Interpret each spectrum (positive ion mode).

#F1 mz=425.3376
[425.3364,100] [C24H45N2O4+ precursor];[141.1269,21] [C9H17O+];[170.1535,12] [C10H20NO+];[361.1752,10];[120.0804,7] [C8H10N+];[196.0965,6] [C10H14NO3+];[139.1112,6] [C9H15O+];[256.1894,5] [C14H26NO3+ (C10H19NO lost)];[368.2787,5] [C21H38NO4+ (C3H7N lost)];[270.2059,5] [C15H28NO3+ (C9H17NO lost)];[168.1015,5] [C9H14NO2+];[109.1009,5] [C8H13+];[269.2219,4] [C15H29N2O2+ (C9H16O2 lost)];[173.1167,4] [C9H17O3+];[315.1696,4];[389.1943,4];[74.0598,3] [C3H8NO+];[193.1221,3] [C12H17O2+]
Annotation: C24H45N2O4+; most likely C24H44N2O4 as [M+H]+. No structure assigned. It comes off at 6.8 min.

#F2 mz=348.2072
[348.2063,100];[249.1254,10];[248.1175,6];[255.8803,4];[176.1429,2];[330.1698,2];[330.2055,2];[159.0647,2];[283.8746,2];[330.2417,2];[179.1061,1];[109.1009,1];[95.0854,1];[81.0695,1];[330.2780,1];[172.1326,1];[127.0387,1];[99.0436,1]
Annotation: Fragments with one fitting formula: 127.0387 C6H7O3+, 109.1009 C8H13+, 99.0436 C5H7O2+, 95.0854 C7H11+, 81.0695 C6H9+. It comes off at 6.8 min.

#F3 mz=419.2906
[419.2902,100] [C24H39N2O4+ precursor];[123.0551,55] [C6H7N2O+];[150.0774,18];[137.0455,8];[83.0853,7] [C6H11+];[109.1010,6] [C8H13+];[151.0808,6];[121.1011,5] [C9H13+];[153.0910,5] [C9H13O2+];[95.0852,5] [C7H11+];[127.1116,4] [C8H15O+];[166.0498,4] [C8H8NO3+];[401.2794,4] [C24H37N2O3+ (H2O lost)];[81.0696,4] [C6H9+];[133.1012,3] [C10H13+];[97.0647,3] [C6H9O+];[139.0747,3] [C8H11O2+];[69.0697,3] [C5H9+]
Annotation: Tentative composition C24H39N2O4+. It comes off at 6.8 min.

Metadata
Acquired on: Orbitrap Fusion Lumos
Run details: material: algal extract; method: positive mode, MS2, Orbitrap Fusion Lumos
Dataset: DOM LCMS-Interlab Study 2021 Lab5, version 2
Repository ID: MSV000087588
